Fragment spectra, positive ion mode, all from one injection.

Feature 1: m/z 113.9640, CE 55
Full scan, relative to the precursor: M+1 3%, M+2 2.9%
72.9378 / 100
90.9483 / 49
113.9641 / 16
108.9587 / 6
Probably not a sample metabolite as such: iron adduct ion, FeC2H4NO+. Observed at 18.3 min.

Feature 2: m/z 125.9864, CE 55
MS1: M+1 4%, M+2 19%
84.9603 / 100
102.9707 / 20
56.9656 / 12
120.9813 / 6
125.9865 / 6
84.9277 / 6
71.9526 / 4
Probably not a sample metabolite as such: calcium adduct ion, CaC3H4NO2+. Observed at 18.3 min.

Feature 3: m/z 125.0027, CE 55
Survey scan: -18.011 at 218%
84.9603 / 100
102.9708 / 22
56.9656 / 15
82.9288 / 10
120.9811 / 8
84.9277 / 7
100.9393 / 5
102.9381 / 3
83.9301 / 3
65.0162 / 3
Likely inorganic or metal-containing ion. Observed at 18.3 min.

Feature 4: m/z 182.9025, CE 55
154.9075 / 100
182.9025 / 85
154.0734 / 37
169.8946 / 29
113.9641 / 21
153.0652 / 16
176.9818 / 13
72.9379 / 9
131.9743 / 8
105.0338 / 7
Likely inorganic or metal-containing ion. The spectrum may be mixed. Observed at 18.3 min.

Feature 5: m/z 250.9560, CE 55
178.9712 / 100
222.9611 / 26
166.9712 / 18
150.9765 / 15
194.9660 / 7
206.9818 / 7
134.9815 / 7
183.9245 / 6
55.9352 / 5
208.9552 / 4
Likely inorganic or metal-containing ion. Observed at 18.3 min.

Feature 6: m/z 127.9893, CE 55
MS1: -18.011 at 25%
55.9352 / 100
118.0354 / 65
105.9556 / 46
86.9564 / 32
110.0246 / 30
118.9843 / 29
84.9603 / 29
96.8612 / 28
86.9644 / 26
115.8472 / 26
Likely inorganic or metal-containing ion. Observed at 18.3 min.

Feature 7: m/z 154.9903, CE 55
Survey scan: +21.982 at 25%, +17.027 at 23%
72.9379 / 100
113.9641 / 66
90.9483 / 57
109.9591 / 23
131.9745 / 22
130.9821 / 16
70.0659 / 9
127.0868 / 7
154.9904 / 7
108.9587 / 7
Likely inorganic or metal-containing ion. Observed at 18.3 min.

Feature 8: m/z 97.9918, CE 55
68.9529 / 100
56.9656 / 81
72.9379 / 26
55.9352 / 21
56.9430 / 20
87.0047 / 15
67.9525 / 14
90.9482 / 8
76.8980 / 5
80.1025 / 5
Likely inorganic or metal-containing ion. The spectrum may be mixed. Observed at 18.3 min.

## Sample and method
Source: Bacteroides thetaiotaomicron
MS platform: Thermo Q-Exactive HF
Study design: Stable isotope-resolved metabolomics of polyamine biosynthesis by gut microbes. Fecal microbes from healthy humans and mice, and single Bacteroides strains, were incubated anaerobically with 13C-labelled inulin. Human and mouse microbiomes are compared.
Sample: treatment: 13C-labelled inulin tracer; strain: ATCC 29148; time: 24 h; method: Fmoc-derivatization-LC-HRMS; material: microbial cells
Data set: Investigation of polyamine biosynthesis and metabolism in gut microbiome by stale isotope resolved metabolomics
